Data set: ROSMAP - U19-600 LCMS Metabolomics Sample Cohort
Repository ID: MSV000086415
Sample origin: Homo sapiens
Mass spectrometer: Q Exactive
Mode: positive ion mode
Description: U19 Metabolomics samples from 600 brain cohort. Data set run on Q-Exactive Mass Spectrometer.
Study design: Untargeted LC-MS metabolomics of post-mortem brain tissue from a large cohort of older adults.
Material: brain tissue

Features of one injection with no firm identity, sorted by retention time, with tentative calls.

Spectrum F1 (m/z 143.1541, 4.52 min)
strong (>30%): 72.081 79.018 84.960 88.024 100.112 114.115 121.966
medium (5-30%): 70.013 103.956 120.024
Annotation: Likely formula C8H18N2 ([M+H]+, ion C8H19N2+). Much of the strong signal is not assigned to this ion.

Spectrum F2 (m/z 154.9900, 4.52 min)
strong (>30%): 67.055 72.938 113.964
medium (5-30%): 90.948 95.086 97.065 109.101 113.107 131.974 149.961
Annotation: Probably not a sample metabolite as such: iron adduct ion, FeC4H7N2O+.

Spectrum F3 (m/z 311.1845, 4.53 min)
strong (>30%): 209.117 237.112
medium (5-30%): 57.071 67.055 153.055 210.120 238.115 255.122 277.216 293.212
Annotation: Likely formula C17H26O5 ([M+H]+, ion C17H27O5+).
Assigned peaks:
57.071 C4H9+
67.055 C5H7+
153.055 C8H9O3+
209.117 C12H17O3+
237.112 C13H17O4+ (C4H10O lost)
255.122 C13H19O5+ (C4H8 lost)

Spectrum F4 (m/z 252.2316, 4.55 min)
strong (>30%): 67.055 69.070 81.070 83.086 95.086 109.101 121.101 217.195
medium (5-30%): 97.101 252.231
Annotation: A weak lead: FA 16:2 amide, C16H29NO, [M+H]+.
Assigned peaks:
67.055 C5H7+
69.070 C5H9+
81.070 C6H9+
83.086 C6H11+
95.086 C7H11+
97.101 C7H13+
109.101 C8H13+
121.101 C9H13+
217.195 C16H25+ (H2O + NH3 lost)
252.231 C16H30NO+ (precursor)

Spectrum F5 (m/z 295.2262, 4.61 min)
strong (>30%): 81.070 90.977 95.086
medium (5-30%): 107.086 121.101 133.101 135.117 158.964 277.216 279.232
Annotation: Likely formula C18H30O3 ([M+H]+, ion C18H31O3+).
Assigned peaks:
81.070 C6H9+
95.086 C7H11+
107.086 C8H11+
121.101 C9H13+
133.101 C10H13+
135.117 C10H15+
277.216 C18H29O2+ (H2O lost)

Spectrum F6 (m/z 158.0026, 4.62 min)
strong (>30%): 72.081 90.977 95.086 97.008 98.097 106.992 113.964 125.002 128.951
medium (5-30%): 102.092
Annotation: Unassigned.

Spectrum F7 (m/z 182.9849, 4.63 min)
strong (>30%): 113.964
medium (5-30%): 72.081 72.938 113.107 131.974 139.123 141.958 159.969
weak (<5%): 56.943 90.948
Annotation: Likely inorganic or metal-containing ion.

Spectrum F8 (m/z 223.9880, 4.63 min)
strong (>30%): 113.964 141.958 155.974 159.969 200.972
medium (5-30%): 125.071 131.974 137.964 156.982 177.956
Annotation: Likely inorganic or metal-containing ion.

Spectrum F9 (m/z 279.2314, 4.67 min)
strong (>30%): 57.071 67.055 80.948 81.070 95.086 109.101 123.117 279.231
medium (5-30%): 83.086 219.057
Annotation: A weak lead: FA 18:2;O, C18H32O3, [M+H-H2O]+.
Assigned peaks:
57.071 C4H9+
67.055 C5H7+
81.070 C6H9+
83.086 C6H11+
95.086 C7H11+
109.101 C8H13+
123.117 C9H15+
279.231 C18H31O2+ (precursor)

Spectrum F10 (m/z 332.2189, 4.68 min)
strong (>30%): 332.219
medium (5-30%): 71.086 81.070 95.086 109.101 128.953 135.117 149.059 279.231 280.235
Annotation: Tentative composition C18H31NNaO3+. A better scan would help confirm this.
Assigned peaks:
71.086 C5H11+
81.070 C6H9+
95.086 C7H11+
109.101 C8H13+
135.117 C10H15+
149.059 C9H9O2+
279.231 C18H31O2+ (NNaO lost)
332.219 C18H31NNaO3+ (precursor)

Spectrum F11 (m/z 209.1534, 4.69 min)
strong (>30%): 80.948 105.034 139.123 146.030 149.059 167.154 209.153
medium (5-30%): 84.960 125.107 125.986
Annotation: By mass alone: 167.154 C10H19N2+, 139.123 C8H15N2+.

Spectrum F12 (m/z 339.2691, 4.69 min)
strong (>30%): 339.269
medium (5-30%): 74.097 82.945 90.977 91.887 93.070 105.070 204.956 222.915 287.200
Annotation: By mass alone: 105.070 C8H9+, 93.070 C7H9+, 74.097 C4H12N+.

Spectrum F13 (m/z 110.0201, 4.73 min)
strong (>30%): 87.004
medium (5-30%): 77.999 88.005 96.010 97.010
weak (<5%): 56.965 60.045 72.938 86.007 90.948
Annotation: Probably not a sample metabolite as such: magnesium adduct ion, MgC2H4N3O+. A better scan would help confirm this.

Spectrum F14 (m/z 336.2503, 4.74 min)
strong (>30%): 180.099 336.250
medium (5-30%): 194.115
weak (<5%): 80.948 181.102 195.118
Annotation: Tentative composition C18H35NNaO3+. A better scan would help confirm this.
Assigned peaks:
180.099 C8H15NNaO2+
194.115 C9H17NNaO2+
336.250 C18H35NNaO3+ (precursor)
Ranked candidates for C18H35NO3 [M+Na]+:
N-palmitoylglycine, CCCCCCCCCCCCCCCC(=O)NCC(=O)O, p=33%
9-(nonanoylamino)nonanoic Acid, CCCCCCCCC(=O)NCCCCCCCCC(=O)O, p=4%
not listed, p=63%

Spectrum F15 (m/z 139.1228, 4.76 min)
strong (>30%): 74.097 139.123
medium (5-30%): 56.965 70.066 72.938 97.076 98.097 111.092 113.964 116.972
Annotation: Tentative composition C8H15N2+. This spectrum alone may not be enough to confirm it.
Assigned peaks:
70.066 C4H8N+ (C4H7N lost)
74.097 C4H12N+ (C4H3N lost)
97.076 C5H9N2+ (C3H6 lost)
98.097 C6H12N+ (C2H3N lost)
111.092 C6H11N2+ (C2H4 lost)
139.123 C8H15N2+ (precursor)

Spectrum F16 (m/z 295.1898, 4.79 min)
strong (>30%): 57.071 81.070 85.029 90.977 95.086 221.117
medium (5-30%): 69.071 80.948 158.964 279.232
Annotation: Tentative composition C17H27O4+.
Assigned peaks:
57.071 C4H9+
69.071 C5H9+
81.070 C6H9+
85.029 C4H5O2+
95.086 C7H11+
221.117 C13H17O3+ (C4H10O lost)

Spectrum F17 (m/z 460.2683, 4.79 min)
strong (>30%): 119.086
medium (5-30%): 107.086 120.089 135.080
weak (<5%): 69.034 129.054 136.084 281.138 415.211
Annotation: Tentative formulas, best first: C26H38NO6+ (score 0.81, explains 77%). If C26H38NO6+: main product ions: 135.080 C9H11O+, 119.086 C9H11+, 107.086 C8H11+. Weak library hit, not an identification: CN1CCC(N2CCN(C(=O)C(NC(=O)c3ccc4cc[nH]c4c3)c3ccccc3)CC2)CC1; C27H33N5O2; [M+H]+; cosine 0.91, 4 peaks.

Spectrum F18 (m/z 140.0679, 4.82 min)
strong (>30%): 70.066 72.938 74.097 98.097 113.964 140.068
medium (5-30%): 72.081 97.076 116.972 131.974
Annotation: Tentative composition C5H11NNaO2+. This spectrum alone may not be enough to confirm it. Much of the strong signal is not assigned to this ion.

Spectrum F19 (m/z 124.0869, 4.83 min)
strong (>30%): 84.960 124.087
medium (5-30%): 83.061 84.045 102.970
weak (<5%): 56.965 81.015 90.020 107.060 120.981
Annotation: Tentative composition C6H10N3+. A better scan would help confirm this.

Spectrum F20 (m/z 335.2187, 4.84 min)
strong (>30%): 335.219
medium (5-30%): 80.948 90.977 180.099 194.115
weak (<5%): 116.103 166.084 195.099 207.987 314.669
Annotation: The ion is C18H32NaO4+. A better scan would help confirm this.

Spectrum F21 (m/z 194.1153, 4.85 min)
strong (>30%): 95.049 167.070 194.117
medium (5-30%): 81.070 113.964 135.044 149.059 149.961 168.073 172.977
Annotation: Tentative composition C9H17NNaO2+. This ion alone may not settle the call. Much of the strong signal is not assigned to this ion.

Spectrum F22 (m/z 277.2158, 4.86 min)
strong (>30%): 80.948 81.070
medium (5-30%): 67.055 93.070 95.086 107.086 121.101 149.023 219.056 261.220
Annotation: The ion is C18H29O2+.
Assigned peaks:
67.055 C5H7+
81.070 C6H9+
93.070 C7H9+
95.086 C7H11+
107.086 C8H11+
121.101 C9H13+

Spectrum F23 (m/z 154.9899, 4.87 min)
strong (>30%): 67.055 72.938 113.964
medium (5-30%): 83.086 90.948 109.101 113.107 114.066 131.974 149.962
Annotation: Probably not a sample metabolite as such: iron adduct ion, FeC4H7N2O+.

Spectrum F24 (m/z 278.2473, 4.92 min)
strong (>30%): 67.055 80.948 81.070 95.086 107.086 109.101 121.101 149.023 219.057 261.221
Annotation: Tentative composition C18H32NO+.
Assigned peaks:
67.055 C5H7+
81.070 C6H9+
95.086 C7H11+
107.086 C8H11+
109.101 C8H13+
121.101 C9H13+
261.221 C18H29O+ (NH3 lost)

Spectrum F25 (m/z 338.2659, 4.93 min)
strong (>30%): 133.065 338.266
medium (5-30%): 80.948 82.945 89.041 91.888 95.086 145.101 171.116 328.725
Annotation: The ion is C18H37NNaO3+. This ion alone may not settle the call.

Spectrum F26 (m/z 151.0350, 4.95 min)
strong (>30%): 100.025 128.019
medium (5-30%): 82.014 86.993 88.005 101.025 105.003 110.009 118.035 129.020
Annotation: Probably not a sample metabolite as such: magnesium adduct ion, MgC5H7N2O2+.

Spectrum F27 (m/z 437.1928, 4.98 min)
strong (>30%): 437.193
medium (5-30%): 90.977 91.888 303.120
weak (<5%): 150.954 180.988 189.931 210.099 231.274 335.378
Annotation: Tentative composition C24H30NaO6+. A better scan would help confirm this.

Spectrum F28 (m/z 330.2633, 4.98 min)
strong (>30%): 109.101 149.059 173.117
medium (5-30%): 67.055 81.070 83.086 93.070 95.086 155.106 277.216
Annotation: Likely formula C18H32O4 ([M+NH4]+, ion C18H36NO4+).
Assigned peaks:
67.055 C5H7+
81.070 C6H9+
83.086 C6H11+
93.070 C7H9+
95.086 C7H11+
109.101 C8H13+
149.059 C9H9O2+
155.106 C9H15O2+
173.117 C9H17O3+
277.216 C18H29O2+ (2 H2O + NH3 lost)

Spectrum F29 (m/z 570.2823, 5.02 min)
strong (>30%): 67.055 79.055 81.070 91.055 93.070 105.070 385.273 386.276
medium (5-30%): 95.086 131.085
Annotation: Likely the lipid LPS 22:6 (C28H44NO9P, [M+H]+).
Assigned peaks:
67.055 C5H7+
79.055 C6H7+
81.070 C6H9+
91.055 C7H7+
93.070 C7H9+
95.086 C7H11+
105.070 C8H9+
131.085 C10H11+
385.273 C25H37O3+

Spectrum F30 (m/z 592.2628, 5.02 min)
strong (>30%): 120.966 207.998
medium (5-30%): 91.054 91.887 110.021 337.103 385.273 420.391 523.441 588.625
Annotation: Likely the lipid LPS 22:6 (C28H44NO9P, [M+Na]+). A better scan would help confirm this.
Assigned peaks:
91.054 C7H7+
110.021 C3H5NNaO2+
207.998 C3H8NNaO6P+
337.103 C11H23NaO8P+
385.273 C25H37O3+
